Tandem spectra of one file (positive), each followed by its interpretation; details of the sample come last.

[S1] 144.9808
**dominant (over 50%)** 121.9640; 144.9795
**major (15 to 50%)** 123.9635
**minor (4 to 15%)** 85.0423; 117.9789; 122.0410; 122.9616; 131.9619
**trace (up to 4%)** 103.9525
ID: Likely inorganic or metal-containing ion. Retention time: 807 s.

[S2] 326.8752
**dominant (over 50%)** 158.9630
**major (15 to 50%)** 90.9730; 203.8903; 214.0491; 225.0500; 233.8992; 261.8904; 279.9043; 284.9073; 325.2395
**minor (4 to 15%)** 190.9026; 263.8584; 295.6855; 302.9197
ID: Likely inorganic or metal-containing ion. A better scan would help confirm this. Retention time: 815 s.

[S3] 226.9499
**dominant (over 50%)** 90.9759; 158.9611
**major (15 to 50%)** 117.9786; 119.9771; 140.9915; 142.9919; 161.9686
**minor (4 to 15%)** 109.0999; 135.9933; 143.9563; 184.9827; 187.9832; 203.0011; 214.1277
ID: Likely inorganic or metal-containing ion. A better scan would help confirm this. Retention time: 828 s.

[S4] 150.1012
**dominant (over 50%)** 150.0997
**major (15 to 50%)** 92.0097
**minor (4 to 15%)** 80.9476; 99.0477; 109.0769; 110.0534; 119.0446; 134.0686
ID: Best ion formula, uncertain: C8H12N3+. A better scan would help confirm this. Retention time: 834 s.

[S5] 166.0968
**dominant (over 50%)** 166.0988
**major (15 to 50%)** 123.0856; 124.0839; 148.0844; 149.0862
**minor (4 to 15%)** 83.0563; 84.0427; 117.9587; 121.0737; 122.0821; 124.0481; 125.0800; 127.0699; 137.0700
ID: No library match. No confident formula. Losses from the precursor: H2O to 148.0844, C3H6 to 124.0481, CH3NO to 121.0737. Retention time: 835 s.

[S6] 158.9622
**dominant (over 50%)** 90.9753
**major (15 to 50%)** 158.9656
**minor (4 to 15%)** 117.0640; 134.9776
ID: Reads as salt cluster ion (C2H2O4Na3+). A better scan would help confirm this. Retention time: 837 s.

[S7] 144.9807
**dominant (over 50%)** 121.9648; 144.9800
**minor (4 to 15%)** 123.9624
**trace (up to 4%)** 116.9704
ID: Likely inorganic or metal-containing ion. Retention time: 839 s.

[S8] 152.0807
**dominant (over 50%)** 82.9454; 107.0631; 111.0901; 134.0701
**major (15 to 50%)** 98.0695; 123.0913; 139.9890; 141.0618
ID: Best ion formula, uncertain: C7H10N3O+. A better scan would help confirm this. Retention time: 841 s.

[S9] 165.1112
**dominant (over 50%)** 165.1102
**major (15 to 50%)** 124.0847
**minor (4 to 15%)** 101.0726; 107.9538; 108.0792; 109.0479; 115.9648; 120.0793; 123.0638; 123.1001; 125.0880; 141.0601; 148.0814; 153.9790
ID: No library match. No confident formula. Losses from the precursor: C2H2O to 123.1001, C3H6 to 123.0638, C4H8 to 109.0479. Retention time: 842 s.

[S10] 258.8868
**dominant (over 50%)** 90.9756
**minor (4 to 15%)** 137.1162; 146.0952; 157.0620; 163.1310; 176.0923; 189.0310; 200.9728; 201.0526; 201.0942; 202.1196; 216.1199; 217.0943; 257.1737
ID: Reads as salt cluster ion (CH5O4Cl2Na3K+). A better scan would help confirm this. Retention time: 844 s.

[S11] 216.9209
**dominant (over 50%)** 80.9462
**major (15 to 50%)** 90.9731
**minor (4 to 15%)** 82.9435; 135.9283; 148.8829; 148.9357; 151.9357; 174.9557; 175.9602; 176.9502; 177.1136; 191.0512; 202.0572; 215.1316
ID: Reads as salt cluster ion (C2O2ClF3Na3+). A better scan would help confirm this. Retention time: 846 s.

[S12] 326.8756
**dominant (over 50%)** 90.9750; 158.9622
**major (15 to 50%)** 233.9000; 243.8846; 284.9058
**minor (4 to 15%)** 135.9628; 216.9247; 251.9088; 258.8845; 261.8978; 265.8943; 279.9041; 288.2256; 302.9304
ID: Likely inorganic or metal-containing ion. A better scan would help confirm this. Retention time: 848 s.

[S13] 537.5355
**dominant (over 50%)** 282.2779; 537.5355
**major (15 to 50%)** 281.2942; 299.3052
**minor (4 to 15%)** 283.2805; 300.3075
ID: [M+H]+ of C34H68N2O2; a weak lead is N-[2-(hexadecanoylamino)ethyl]hexadecanamide, CCCCCCCCCCCCCCCC(=O)NCCNC(=O)CCCCCCCCCCCCCCC or something close to it. Class: Fatty Acyls. Retention time: 854 s.
Peak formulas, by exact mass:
  281.2942: C18H37N2+
  282.2779: C18H36NO+
  299.3052: C18H39N2O+
  537.5355: C34H69N2O2+ precursor
Candidates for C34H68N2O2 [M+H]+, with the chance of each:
  N-[2-(hexadecanoylamino)ethyl]hexadecanamide, CCCCCCCCCCCCCCCC(=O)NCCNC(=O)CCCCCCCCCCCCCCC: 68%
  something else: 32%

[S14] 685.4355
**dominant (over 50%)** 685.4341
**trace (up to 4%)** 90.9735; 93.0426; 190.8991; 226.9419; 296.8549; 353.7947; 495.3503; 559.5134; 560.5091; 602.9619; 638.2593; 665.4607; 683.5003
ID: Best ion formula, uncertain: C42H63NaO4P+. Another ion of the same compound would help confirm this. Retention time: 857 s.

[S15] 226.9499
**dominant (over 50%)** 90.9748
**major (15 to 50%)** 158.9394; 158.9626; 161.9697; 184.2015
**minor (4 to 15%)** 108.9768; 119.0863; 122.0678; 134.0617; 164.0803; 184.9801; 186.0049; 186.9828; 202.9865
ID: Likely inorganic or metal-containing ion. A better scan would help confirm this. Retention time: 865 s.

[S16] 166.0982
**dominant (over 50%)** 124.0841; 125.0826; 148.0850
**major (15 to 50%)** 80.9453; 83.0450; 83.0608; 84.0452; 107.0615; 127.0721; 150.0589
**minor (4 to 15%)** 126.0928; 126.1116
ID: Best ion formula, uncertain: C8H12N3O+. A better scan would help confirm this. Retention time: 868 s.

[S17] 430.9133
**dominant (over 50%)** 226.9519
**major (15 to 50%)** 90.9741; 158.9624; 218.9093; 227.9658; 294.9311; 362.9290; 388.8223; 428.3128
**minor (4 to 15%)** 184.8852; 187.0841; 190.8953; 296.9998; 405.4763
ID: Likely inorganic or metal-containing ion. A better scan would help confirm this. Retention time: 870 s.

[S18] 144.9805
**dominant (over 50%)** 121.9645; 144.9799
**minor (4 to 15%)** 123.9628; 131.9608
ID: Likely inorganic or metal-containing ion. Retention time: 870 s.

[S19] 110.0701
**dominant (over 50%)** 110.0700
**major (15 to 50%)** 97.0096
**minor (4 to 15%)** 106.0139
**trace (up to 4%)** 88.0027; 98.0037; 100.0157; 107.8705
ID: The ion is C5H8N3+. A better scan would help confirm this. Retention time: 874 s.

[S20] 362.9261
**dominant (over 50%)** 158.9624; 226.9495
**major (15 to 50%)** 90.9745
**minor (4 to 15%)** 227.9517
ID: Likely inorganic or metal-containing ion. Retention time: 875 s.

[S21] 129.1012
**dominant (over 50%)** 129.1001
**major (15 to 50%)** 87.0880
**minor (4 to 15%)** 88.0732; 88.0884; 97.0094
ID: The ion is C6H13N2O+. A better scan would help confirm this. Retention time: 876 s.

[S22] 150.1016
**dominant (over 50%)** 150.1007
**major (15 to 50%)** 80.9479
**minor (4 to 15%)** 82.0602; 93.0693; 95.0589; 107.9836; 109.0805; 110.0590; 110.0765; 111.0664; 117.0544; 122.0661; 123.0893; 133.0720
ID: The ion is C8H12N3+. A better scan would help confirm this. Retention time: 876 s.

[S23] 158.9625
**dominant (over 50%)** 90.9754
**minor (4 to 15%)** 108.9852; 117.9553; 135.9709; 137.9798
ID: Reads as salt cluster ion (C2H2O4Na3+). Retention time: 877 s.

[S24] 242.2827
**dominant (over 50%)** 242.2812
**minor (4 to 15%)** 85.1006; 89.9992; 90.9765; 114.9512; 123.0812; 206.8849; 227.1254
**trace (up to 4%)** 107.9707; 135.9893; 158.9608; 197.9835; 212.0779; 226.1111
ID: Best ion formula, uncertain: C16H36N+. A better scan would help confirm this. Retention time: 878 s.

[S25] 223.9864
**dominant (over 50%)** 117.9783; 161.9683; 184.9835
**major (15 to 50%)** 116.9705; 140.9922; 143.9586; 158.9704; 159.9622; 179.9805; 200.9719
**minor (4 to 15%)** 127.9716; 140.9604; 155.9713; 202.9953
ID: Likely inorganic or metal-containing ion. Retention time: 880 s.

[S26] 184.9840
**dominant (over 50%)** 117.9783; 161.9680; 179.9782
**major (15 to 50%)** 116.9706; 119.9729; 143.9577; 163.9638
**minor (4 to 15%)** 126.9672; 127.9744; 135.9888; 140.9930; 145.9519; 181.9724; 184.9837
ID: Likely inorganic or metal-containing ion. Retention time: 880 s.

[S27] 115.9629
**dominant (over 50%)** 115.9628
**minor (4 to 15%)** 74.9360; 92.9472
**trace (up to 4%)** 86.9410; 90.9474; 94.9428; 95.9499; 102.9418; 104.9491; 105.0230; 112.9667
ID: Likely inorganic or metal-containing ion. Retention time: 880 s.

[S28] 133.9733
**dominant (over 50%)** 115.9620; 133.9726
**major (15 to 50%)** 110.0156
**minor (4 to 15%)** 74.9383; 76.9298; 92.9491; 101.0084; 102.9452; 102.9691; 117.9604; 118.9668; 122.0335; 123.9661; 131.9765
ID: Likely inorganic or metal-containing ion. Retention time: 881 s.

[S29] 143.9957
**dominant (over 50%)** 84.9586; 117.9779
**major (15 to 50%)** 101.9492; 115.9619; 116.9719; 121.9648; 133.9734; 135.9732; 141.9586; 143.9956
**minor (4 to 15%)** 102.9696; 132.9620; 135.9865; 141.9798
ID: Likely inorganic or metal-containing ion. Retention time: 882 s.

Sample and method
Species: Citrus sinensis
Mass spectrometer: maXis 4G
Preparation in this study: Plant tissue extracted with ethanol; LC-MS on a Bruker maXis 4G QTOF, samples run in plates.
Strain: Parson Brown
Material: Roots
Health: Unclassified
Genotype: rootstock: Sour Orange
Hlb disease rating: 2
Dataset: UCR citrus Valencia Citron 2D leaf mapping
